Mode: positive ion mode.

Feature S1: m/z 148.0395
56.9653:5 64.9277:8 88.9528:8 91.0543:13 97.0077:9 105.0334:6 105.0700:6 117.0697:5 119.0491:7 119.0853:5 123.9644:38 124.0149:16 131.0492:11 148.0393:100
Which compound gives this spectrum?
Ion formula C8H6NO2+; adduct and structure open. This scan alone may not settle the call. Elutes at 2.3 min.

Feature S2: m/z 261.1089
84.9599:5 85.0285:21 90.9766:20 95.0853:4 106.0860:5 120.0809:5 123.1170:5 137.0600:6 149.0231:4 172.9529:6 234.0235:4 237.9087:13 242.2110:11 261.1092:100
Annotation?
Low-mass fragments fit 123.1170 C9H15+, 106.0860 C4H12NO2+, 95.0853 C7H11+, 85.0285 C4H5O2+. Elutes at 2.2 min.

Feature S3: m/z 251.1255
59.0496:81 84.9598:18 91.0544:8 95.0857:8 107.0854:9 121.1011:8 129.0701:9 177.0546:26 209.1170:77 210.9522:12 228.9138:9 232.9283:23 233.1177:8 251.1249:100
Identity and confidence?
C12H20NaO4+; most likely C12H20O4 as [M+Na]+. No structure assigned. This scan alone may not settle the call. (p = 0.78). Elutes at 2.3 min.
Peak assignments: 59.0496 C3H7O+; 91.0544 C7H7+; 95.0857 C7H11+; 107.0854 C8H11+; 121.1011 C9H13+; 129.0701 C10H9+; 209.1170 C12H17O3+; 251.1249 C12H20NaO4+ precursor

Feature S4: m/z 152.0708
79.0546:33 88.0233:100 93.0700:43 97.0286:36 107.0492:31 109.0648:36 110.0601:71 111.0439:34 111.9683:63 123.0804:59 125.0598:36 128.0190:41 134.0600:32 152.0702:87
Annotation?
Ion formula C8H10NO2+; adduct and structure open. Elutes at 2.2 min.

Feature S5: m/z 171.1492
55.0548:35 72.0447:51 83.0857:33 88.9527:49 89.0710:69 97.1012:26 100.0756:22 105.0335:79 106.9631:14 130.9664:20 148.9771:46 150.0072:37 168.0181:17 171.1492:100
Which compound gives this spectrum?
Tentative composition C9H19N2O+. Elutes at 2.2 min.

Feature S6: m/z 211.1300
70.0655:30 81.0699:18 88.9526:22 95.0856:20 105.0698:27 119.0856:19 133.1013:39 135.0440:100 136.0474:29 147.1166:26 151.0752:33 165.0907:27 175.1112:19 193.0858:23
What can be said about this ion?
No annotation. Elutes at 2.2 min.

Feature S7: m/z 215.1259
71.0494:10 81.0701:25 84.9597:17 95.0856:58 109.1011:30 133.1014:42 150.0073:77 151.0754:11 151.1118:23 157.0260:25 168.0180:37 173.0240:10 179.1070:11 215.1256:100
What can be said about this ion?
Tentative composition C9H20NaO4+. The call may need more than this one scan. Elutes at 2.3 min.

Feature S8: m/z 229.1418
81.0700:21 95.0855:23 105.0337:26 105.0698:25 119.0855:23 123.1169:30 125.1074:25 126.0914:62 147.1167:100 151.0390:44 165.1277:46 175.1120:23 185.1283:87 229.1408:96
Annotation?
Low-mass fragments fit 165.1277 C11H17O+, 125.1074 C7H13N2+, 123.1169 C9H15+, 95.0855 C7H11+, 81.0700 C6H9+. Elutes at 2.2 min.

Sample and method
Mass spectrometer: Q Exactive
Study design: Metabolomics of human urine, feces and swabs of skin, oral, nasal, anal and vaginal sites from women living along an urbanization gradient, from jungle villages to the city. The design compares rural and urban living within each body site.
Run type: blank
Method: C18 positive ESI, Q Exactive
Study: Amerindians UrbanizationGradient
Tags: feces, urine, skin, urban
